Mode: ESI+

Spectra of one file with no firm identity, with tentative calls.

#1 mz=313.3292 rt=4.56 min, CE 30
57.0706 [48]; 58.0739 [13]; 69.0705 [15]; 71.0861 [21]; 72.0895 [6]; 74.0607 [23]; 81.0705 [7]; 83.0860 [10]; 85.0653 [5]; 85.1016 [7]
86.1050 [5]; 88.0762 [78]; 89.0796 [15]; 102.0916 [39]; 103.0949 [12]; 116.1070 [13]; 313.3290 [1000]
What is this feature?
Tentatively Icosanamide, CCCCCCCCCCCCCCCCCCCC(N)=O or a related isomer (C20H41NO, [M+H]+). The selected precursor is its M+1 isotope peak.

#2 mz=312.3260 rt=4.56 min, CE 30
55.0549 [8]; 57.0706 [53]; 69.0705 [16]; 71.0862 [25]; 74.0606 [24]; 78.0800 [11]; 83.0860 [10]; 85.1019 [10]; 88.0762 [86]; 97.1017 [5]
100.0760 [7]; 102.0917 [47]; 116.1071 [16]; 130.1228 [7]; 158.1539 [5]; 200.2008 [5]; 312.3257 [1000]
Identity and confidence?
Tentatively Icosanamide, CCCCCCCCCCCCCCCCCCCC(N)=O or a related isomer (C20H41NO, [M+H]+). Likely class: Fatty Acyls.
Peak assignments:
  m/z 312.3257 C20H42NO+ (precursor)
  m/z 200.2008 C12H26NO+ (C8H16 lost)
  m/z 158.1539 C9H20NO+ (C11H22 lost)
  m/z 130.1228 C7H16NO+ (C13H26 lost)
  m/z 116.1071 C6H14NO+ (C14H28 lost)
  m/z 102.0917 C5H12NO+
  m/z 100.0760 C5H10NO+
  m/z 97.1017 C7H13+
  m/z 88.0762 C4H10NO+
  m/z 85.1019 C6H13+
  m/z 83.0860 C6H11+
  m/z 74.0606 C3H8NO+
  m/z 71.0862 C5H11+
  m/z 69.0705 C5H9+
  m/z 57.0706 C4H9+
  m/z 55.0549 C4H7+
Chance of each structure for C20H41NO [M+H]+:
  Icosanamide, CCCCCCCCCCCCCCCCCCCC(N)=O 0.35
  something else 0.65

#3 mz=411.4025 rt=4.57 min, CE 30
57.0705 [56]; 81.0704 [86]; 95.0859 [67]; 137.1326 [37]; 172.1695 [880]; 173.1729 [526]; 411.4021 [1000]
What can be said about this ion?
Composition C26H52NO2+; not identified further. The selected precursor is its M+1 isotope peak.

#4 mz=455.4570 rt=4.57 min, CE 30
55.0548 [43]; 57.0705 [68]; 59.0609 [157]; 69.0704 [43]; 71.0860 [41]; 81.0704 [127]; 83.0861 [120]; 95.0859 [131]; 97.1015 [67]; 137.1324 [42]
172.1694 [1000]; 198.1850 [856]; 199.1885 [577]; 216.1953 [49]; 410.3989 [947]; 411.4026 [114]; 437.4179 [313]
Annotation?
By mass alone: 97.1015 C7H13+, 95.0859 C7H11+, 83.0861 C6H11+, 81.0704 C6H9+, 59.0609 C2H7N2+, 57.0705 C4H9+.

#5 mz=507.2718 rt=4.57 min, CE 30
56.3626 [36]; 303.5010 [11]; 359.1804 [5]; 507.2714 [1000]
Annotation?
Composition C29H40NaO6+; not identified further. This ion alone may not settle the call.

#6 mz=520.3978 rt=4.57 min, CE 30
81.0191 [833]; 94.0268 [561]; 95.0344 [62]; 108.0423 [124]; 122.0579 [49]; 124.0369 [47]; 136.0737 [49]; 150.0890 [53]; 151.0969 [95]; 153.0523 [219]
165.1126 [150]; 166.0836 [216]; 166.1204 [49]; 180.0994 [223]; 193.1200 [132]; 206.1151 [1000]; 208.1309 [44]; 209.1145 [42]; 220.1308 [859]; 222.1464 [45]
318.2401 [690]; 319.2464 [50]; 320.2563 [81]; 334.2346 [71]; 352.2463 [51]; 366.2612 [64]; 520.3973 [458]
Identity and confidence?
By mass alone: 165.1126 C7H17O4+, 151.0969 C6H15O4+.

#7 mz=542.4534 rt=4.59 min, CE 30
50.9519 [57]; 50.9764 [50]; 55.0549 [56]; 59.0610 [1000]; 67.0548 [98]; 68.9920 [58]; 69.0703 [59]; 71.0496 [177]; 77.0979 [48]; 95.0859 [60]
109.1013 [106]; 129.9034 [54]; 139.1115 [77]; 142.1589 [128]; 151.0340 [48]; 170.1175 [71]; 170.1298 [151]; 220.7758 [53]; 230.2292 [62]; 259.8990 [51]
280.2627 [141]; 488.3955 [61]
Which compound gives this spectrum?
Formula candidates: C30H60N3O5+ (50% of fragment height). By mass alone: 170.1298 C8H16N3O+, 109.1013 C8H13+, 95.0859 C7H11+, 71.0496 C4H7O+, 69.0703 C5H9+, 67.0548 C5H7+, 59.0610 C2H7N2+, 55.0549 C4H7+.

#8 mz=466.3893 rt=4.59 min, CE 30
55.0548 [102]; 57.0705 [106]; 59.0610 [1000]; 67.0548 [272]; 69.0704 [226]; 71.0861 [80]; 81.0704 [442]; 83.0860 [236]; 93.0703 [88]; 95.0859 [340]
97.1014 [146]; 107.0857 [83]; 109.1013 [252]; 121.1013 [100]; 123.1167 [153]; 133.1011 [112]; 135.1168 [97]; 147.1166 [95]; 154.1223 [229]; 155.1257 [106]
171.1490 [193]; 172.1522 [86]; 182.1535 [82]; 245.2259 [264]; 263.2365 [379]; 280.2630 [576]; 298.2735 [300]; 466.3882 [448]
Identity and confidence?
By mass alone: 121.1013 C9H13+, 109.1013 C8H13+, 107.0857 C8H11+, 97.1014 C7H13+, 95.0859 C7H11+, 93.0703 C7H9+, 83.0860 C6H11+, 81.0704 C6H9+, 71.0861 C5H11+, 69.0704 C5H9+, 67.0548 C5H7+, 59.0610 C2H7N2+, 57.0705 C4H9+, 55.0548 C4H7+.
